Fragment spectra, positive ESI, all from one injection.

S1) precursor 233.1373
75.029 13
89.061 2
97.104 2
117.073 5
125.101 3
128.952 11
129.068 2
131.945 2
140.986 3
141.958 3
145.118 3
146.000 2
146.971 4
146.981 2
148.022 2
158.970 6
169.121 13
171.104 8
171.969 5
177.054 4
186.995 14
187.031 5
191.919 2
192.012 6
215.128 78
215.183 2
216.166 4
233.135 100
Ranked ion formulas (unconfirmed): C11H21O5+ (score 0.12, explains 16%). Mass differences fit H2O to 215.128, CH2O2 + H2O to 169.121. Eluted at 14.0 min.

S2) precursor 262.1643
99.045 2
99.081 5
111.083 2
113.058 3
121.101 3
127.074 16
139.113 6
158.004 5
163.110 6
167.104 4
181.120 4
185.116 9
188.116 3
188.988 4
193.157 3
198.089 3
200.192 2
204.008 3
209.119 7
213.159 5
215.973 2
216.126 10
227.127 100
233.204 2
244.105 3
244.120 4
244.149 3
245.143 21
Ion formula probably C12H24NO5+. (p = 0.81). Eluted at 14.0 min.
Annotated peaks: 99.081 C6H11O+ loss of C6H13NO4 | 127.074 C7H11O2+ loss of C5H13NO3 | 139.113 C9H15O+ loss of C3H9NO4 | 185.116 C10H17O3+ loss of C2H7NO2 | 209.119 C12H17O3+ loss of 2 H2O + NH3 | 216.126 C10H18NO4+ loss of C2H6O | 227.127 C12H19O4+ loss of H2O + NH3

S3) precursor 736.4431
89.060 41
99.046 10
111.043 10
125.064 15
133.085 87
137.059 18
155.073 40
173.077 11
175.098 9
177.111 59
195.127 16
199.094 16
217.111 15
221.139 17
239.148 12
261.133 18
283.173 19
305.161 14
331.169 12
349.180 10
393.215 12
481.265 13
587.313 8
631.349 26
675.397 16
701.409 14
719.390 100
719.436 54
Mass differences fit H2O + NH3 to 701.409. Low-mass fragments fit 89.060 C4H9O2+. Possible markers: 89.060 (polyethylene glycol unit). Eluted at 13.6 min.

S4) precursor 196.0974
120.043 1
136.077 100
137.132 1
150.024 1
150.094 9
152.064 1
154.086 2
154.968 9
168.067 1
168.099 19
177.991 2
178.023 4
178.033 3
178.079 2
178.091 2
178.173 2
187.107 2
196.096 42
Ion formula probably C10H14NO3+. This ion alone may not settle the call. (p = 0.68). Eluted at 14.1 min.

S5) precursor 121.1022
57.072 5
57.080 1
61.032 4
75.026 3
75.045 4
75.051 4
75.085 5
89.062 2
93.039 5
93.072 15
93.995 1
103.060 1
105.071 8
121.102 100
Ion formula probably C9H13+. Possibly formed in the source. Eluted at 14.1 min.

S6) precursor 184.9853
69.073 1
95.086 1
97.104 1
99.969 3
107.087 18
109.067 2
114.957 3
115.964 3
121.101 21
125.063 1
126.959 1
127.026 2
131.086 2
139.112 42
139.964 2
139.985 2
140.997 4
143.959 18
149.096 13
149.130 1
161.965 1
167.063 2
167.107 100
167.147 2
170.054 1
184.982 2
Reads as inorganic or metal-containing ion. This scan alone may not settle the call. (p = 0.78). Eluted at 14.2 min.

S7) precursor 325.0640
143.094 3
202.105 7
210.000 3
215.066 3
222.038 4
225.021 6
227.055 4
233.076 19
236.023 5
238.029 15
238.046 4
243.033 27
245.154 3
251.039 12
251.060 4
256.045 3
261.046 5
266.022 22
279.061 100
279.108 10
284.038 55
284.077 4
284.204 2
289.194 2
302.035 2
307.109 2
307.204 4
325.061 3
Ranked ion formulas (unconfirmed): C17H13N2O3S+ (score 0.76, explains 73%). Top candidate: [M+H]+ of C17H12N2O3S. Assuming C17H13N2O3S+: peaks explained: 284.038 C15H10NO3S+, 279.061 C16H11N2OS+. Eluted at 13.7 min.

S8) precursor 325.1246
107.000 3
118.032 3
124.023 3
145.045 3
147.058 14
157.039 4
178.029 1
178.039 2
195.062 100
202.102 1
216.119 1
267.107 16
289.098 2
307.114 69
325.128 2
Ranked ion formulas (unconfirmed): C12H25N2O4S2+ (score 0.34, explains 97%). Mass differences fit H2O to 307.114. Eluted at 13.4 min.

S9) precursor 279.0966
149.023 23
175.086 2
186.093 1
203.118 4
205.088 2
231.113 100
Ion formula probably C18H16OP+. This scan alone may not settle the call. Some main peaks are unassigned, so the spectrum may be mixed. Eluted at 14.0 min.

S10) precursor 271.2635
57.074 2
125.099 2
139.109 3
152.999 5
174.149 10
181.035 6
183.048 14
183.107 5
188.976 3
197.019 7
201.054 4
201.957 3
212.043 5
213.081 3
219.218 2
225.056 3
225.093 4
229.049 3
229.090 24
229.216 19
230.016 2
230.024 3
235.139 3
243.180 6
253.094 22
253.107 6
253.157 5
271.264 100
Ion formula probably C17H35O2+. Eluted at 13.8 min.

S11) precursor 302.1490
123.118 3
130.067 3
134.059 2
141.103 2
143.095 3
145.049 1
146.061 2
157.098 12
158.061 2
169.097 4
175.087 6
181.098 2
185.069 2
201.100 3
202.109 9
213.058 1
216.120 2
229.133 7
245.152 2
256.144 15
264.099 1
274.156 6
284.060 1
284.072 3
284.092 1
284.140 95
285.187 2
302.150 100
Tentatively CC(C)C1NC(=O)C2CC3(O)c4ccccc4NC3N2C1=O or a related isomer (C16H19N3O3, [M+H]+). (p = 0.53). Eluted at 13.5 min.
Ranked candidates for C16H19N3O3 [M+H]+: CC(C)C1NC(=O)C2CC3(O)c4ccccc4NC3N2C1=O: 0.53 | none of these: 0.47
Annotated peaks: 157.098 C7H13N2O2+ loss of C9H7NO | 169.097 C8H13N2O2+ loss of C8H7NO | 175.087 C10H11N2O+ loss of C6H9NO2 | 229.133 C14H17N2O+ loss of C2H3NO2 | 256.144 C15H18N3O+ loss of CH2O2 | 274.156 C15H20N3O2+ loss of CO | 284.140 C16H18N3O2+ loss of H2O | 302.150 precursor

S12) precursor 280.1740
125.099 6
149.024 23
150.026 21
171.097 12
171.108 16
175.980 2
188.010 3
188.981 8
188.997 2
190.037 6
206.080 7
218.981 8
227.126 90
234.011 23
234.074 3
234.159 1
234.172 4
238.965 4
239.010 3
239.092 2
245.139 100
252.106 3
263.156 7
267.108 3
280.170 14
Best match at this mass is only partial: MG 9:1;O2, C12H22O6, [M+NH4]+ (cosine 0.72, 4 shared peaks). Ranked ion formulas (unconfirmed): C12H26NO6+ (score 0.37, explains 41%). Mass differences fit H2O + NH3 to 245.139. Eluted at 13.3 min.

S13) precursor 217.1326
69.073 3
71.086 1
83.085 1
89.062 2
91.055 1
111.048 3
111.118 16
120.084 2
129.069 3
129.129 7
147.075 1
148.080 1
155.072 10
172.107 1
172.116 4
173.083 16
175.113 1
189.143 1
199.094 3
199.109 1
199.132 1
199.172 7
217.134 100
Ranked ion formulas (unconfirmed): C13H17N2O+ (score 0.44, explains 46%). Low-mass fragments fit 111.118 C8H15+. Eluted at 13.4 min.

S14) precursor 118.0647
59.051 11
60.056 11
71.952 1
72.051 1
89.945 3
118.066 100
Ion formula probably C8H8N+. Eluted at 13.8 min.

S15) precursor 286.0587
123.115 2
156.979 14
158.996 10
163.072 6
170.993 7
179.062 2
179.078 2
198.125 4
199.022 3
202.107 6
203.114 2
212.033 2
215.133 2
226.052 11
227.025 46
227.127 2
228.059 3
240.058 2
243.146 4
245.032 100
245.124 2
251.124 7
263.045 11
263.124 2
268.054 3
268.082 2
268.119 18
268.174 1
Ranked ion formulas (unconfirmed): C8H16NO8S+ (score 0.12, explains 52%). Eluted at 13.7 min.

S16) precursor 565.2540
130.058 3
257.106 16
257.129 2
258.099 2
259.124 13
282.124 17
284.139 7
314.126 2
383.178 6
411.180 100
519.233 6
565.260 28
Ion formula probably C32H33N6O4+. (p = 0.58). Eluted at 13.3 min.
Ranked candidates for C32H32N6O4 [M+H]+: O=C1NC(Cc2cn(C34CC5C(=O)N6CCCC6C(=O)N5C3Nc3ccccc34)c3ccccc23)C(=O)N2CCCC12 (in silico): 0.11 | Iso-naseseazine B, O=C1NC(Cc2c[nH]c3cc(C45CC6C(=O)N7CCCC7C(=O)N6C4Nc4ccccc45)ccc23)C(=O)N2CCCC12: 0.08 | none of these: 0.81
Annotated peaks: 259.124 C18H15N2+ | 282.124 C16H16N3O2+ | 284.139 C16H18N3O2+ | 565.260 precursor

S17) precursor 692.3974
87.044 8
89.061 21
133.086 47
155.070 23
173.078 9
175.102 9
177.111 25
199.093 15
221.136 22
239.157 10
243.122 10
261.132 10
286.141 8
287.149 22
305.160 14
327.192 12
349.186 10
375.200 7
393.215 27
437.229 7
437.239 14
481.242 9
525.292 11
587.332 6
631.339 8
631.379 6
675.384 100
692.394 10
Low-mass fragments fit 89.061 C4H9O2+, 87.044 C4H7O2+. Possible markers: 89.061 (polyethylene glycol unit). Eluted at 13.5 min.

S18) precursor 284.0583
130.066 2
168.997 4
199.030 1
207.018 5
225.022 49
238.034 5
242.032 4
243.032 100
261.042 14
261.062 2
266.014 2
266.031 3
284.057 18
Ranked ion formulas (unconfirmed): C12H14NO5S+ (score 0.72, explains 66%). Top candidate: [M+H]+ of C12H13NO5S. Assuming C12H14NO5S+: main product ions: 243.032 C10H11O5S+, 225.022 C10H9O4S+, 168.997 C7H5O3S+. Eluted at 13.6 min.

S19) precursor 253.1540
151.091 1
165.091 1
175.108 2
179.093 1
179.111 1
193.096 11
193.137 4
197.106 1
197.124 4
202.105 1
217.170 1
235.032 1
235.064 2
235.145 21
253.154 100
Ranked ion formulas (unconfirmed): C13H21N2O3+ (score 0.90, explains 53%). Top candidate: [M+H]+ of C13H20N2O3. Assuming C13H21N2O3+: fragment formulas: 235.145 C13H19N2O2+, 193.096 C10H13N2O2+, 175.108 C7H15N2O3+. Mass differences fit H2O to 235.145, C6H6 to 175.108. Eluted at 13.8 min.

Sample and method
Acquired on: TripleTOF 5600
Preparation in this study: Cell-free supernatant lyophilized, extracted with cold acetone, resuspended in water:acetonitrile 95:5. Phenyl-Hexyl nanoLC, TripleTOF 5600+ ESI positive, data-dependent acquisition.
Sample metadata: run type: medium control; material: culture medium; treatment: 5.13 M NaCl; method: TripleTOF 5600+ positive, Phenyl-Hexyl nanoLC
Project: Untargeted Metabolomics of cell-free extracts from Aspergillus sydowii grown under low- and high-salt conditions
